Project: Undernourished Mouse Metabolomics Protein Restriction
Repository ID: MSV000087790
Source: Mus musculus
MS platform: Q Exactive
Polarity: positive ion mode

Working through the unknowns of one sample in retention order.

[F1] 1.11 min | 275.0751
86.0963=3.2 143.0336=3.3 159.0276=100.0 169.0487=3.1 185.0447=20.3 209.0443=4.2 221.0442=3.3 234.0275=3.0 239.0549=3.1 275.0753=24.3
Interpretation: [M+Na]+ of C10H12N4O4; a weak lead is Deoxyinosine, O=c1[nH]cnc2c1ncn2C1CC(O)C(CO)O1 or something close to it.
Candidates for C10H12N4O4 [M+Na]+, with the chance of each: Deoxyinosine, O=c1[nH]cnc2c1ncn2C1CC(O)C(CO)O1 0.42; none of these 0.58
Annotated peaks: 159.0276 C5H4N4NaO+ loss of C5H8O3; 275.0753 C10H12N4NaO4+ precursor

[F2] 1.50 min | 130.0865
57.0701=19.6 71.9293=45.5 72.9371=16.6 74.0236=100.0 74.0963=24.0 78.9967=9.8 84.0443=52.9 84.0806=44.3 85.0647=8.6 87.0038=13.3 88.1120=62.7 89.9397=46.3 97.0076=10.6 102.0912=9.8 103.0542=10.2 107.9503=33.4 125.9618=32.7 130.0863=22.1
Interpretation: Composition C6H12NO2+; not identified further.

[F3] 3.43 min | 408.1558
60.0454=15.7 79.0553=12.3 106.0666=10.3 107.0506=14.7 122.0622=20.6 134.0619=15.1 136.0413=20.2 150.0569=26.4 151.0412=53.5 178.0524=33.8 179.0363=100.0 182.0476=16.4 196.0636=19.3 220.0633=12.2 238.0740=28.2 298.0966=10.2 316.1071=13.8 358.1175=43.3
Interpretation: Best ion formula, uncertain: C20H23N3NaO5+. Another ion of the same compound would help confirm this.
Annotated peaks: 60.0454 C2H6NO+; 79.0553 C6H7+

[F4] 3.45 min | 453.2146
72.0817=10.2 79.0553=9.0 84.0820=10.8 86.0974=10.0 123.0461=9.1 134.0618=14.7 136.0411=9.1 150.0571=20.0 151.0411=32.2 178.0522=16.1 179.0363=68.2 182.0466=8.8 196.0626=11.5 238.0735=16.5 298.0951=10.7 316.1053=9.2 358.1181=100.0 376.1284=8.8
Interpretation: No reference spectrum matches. No confident formula. Small ions: 86.0974 C5H12N+, 84.0820 C5H10N+, 79.0553 C6H7+, 72.0817 C4H10N+.

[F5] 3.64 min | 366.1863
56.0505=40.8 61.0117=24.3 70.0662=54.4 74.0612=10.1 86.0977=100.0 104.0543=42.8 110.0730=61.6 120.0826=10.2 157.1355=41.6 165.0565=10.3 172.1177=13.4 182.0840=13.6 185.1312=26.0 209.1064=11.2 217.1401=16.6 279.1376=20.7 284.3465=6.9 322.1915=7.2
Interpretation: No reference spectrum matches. No confident formula. Small ions: 86.0977 C5H12N+, 74.0612 C3H8NO+, 70.0662 C4H8N+, 56.0505 C3H6N+. Possible markers: 86.0977 (leucine or isoleucine immonium), 70.0662 (proline immonium).

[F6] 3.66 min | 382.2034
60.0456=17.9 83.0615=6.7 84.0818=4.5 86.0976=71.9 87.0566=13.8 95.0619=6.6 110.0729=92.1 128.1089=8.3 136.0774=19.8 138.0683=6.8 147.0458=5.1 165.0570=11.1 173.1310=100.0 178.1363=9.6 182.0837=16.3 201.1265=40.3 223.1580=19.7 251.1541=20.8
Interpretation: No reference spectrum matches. No confident formula. Small ions: 87.0566 C3H7N2O+, 86.0976 C5H12N+, 83.0615 C4H7N2+, 60.0456 C2H6NO+. Possible markers: 86.0976 (leucine or isoleucine immonium).

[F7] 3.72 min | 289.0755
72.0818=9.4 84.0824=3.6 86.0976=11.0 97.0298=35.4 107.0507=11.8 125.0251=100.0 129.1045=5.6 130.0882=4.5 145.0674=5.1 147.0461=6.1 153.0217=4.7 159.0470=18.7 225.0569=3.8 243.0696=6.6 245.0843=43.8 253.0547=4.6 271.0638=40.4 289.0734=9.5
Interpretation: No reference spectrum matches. Formula candidates: C13H13N4O2S+ (score 0.51, explains 77%). Top candidate: [M+H]+ of C13H12N4O2S. Assuming C13H13N4O2S+: peaks explained: 271.0638 C13H11N4OS+, 253.0547 C13H9N4S+, 245.0843 C12H13N4S+, 243.0696 C12H11N4S+, 153.0217 C5H5N4S+. Neutral losses: H2O to 271.0638, CO2 to 245.0843.

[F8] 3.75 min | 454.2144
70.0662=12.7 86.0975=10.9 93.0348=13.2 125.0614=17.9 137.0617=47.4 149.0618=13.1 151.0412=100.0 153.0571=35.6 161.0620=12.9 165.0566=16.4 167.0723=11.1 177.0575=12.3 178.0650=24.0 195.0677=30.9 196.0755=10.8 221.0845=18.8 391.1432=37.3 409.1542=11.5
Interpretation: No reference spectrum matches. No confident formula. Neutral losses: C2H7N to 409.1542. Small ions: 93.0348 C6H5O+, 86.0975 C5H12N+, 70.0662 C4H8N+.

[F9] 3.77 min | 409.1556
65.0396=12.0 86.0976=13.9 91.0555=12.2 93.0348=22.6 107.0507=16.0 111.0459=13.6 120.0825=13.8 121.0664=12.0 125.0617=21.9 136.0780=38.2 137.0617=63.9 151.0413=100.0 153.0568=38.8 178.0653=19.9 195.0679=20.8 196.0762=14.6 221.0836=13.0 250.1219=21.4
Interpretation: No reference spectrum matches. No confident formula. Small ions: 86.0976 C5H12N+, 65.0396 C5H5+.

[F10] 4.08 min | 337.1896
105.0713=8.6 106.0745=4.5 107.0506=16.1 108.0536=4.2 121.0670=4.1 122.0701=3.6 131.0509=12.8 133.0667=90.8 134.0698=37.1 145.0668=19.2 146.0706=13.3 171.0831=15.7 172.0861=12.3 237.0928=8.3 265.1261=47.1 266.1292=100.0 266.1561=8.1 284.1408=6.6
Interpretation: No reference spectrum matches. Formula candidates: C13H29N4O4S+ (score 0.10, explains 96%).

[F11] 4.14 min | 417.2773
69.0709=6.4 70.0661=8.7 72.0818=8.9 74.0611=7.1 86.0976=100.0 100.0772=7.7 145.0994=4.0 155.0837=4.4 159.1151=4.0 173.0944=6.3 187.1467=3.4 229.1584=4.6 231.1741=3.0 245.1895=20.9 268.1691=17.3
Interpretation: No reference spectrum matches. No confident formula. Small ions: 86.0976 C5H12N+, 74.0611 C3H8NO+, 72.0818 C4H10N+, 70.0661 C4H8N+, 69.0709 C5H9+. Possible markers: 86.0976 (leucine or isoleucine immonium).

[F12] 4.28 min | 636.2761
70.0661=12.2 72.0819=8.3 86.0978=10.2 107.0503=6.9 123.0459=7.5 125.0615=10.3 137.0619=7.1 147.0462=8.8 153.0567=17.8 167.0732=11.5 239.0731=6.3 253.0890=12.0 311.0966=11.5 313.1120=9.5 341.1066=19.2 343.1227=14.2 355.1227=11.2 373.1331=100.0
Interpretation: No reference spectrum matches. No confident formula. Small ions: 107.0503 C7H7O+, 72.0819 C4H10N+, 70.0661 C4H8N+.

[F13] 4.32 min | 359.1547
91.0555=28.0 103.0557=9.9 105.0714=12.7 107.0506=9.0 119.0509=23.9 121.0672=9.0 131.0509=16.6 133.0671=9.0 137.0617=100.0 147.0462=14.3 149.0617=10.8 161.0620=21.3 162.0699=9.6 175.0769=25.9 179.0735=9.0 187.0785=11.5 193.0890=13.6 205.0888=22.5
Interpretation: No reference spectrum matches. No confident formula. Small ions: 91.0555 C7H7+. Possible markers: 91.0555 (benzyl or tropylium).

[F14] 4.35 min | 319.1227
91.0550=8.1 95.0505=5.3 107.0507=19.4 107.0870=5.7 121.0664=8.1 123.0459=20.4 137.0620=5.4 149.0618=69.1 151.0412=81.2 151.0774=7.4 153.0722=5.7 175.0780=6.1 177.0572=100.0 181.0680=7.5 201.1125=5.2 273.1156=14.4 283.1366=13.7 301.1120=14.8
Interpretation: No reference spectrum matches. Formula candidates: C15H19N4O2S+ (score 0.42, explains 83%). Neutral losses: H2O to 301.1120, CH2O2 to 273.1156. Small ions: 91.0550 C7H7+.

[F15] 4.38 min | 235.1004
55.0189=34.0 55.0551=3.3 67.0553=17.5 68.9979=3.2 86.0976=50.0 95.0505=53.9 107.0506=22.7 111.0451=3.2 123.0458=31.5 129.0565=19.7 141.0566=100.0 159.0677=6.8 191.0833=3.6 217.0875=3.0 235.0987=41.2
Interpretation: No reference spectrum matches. No confident formula. Small ions: 67.0553 C5H7+, 55.0189 C3H3O+.

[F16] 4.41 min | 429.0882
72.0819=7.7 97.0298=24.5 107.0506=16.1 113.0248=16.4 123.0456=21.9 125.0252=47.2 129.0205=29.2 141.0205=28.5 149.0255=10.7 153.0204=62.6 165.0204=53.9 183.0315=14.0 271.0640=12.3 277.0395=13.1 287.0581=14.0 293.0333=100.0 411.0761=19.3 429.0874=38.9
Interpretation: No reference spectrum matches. No confident formula. Neutral losses: H2O to 411.0761. Small ions: 72.0819 C4H10N+.

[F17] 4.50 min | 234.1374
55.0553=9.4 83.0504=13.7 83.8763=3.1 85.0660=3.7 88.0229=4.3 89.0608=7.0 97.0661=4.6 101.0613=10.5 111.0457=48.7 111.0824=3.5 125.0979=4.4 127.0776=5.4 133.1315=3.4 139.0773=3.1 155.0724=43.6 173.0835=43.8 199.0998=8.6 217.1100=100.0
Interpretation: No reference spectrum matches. No confident formula. Neutral losses: NH3 to 217.1100. Small ions: 83.0504 C5H7O+, 55.0553 C4H7+.

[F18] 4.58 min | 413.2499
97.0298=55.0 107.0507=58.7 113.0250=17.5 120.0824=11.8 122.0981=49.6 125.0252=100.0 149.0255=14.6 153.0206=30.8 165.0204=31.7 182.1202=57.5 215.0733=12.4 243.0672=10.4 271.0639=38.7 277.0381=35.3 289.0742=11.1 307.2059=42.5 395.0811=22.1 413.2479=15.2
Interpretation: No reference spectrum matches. No confident formula.

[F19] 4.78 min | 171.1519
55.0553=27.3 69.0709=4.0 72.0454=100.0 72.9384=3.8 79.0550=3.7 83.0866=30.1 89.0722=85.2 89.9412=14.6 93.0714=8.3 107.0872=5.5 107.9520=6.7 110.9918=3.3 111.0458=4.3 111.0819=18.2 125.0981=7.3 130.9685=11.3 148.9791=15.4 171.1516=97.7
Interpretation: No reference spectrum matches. No confident formula. Small ions: 89.0722 C3H9N2O+, 83.0866 C6H11+, 72.0454 C3H6NO+, 55.0553 C4H7+.

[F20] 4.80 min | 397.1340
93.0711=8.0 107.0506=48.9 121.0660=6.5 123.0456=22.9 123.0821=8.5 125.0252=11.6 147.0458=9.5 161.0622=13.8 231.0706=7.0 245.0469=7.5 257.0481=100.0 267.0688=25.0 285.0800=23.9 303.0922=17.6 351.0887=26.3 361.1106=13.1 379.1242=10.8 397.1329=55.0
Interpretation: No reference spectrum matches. Formula candidates: C19H23ClFN2O4+ (score 0.23, explains 100%); C20H21N4O3S+ (score 0.18, explains 96%). Neutral losses: H2O to 379.1242, 2 H2O to 361.1106. Small ions: 121.0660 C8H9O+, 93.0711 C7H9+.

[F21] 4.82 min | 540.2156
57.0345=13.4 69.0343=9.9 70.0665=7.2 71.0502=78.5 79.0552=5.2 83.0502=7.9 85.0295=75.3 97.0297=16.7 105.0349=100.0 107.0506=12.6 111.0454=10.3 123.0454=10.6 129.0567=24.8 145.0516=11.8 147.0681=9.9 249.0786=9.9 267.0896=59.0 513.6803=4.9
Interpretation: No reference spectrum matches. No confident formula. Small ions: 85.0295 C4H5O2+, 83.0502 C5H7O+, 79.0552 C6H7+, 71.0502 C4H7O+, 69.0343 C4H5O+, 57.0345 C3H5O+.

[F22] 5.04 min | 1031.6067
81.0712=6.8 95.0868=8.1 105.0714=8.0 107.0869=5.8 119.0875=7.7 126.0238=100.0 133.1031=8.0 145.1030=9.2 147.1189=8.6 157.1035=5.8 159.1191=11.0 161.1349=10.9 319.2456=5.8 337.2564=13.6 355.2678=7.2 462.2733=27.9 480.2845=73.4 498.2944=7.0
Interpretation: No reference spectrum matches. No confident formula. Small ions: 95.0868 C7H11+, 81.0712 C6H9+.

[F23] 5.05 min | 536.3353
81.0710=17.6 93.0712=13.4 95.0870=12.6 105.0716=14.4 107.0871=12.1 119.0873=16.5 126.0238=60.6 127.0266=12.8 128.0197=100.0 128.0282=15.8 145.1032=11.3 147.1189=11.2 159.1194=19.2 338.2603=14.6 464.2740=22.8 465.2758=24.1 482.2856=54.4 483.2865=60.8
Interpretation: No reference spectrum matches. No confident formula. Small ions: 81.0710 C6H9+.

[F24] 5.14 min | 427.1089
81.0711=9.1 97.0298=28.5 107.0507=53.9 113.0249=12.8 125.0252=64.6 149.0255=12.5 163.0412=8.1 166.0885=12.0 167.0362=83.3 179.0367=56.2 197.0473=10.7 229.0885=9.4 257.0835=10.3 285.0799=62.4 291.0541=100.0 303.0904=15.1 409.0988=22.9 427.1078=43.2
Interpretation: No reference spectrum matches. No confident formula. Neutral losses: H2O to 409.0988. Small ions: 81.0711 C6H9+.

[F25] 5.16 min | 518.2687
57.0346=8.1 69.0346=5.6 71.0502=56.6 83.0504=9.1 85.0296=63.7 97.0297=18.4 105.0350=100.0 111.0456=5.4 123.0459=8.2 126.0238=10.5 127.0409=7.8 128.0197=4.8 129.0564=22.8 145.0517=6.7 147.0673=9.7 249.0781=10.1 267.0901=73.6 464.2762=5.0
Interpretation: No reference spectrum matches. No confident formula. Small ions: 85.0296 C4H5O2+, 83.0504 C5H7O+, 71.0502 C4H7O+, 69.0346 C4H5O+, 57.0346 C3H5O+.
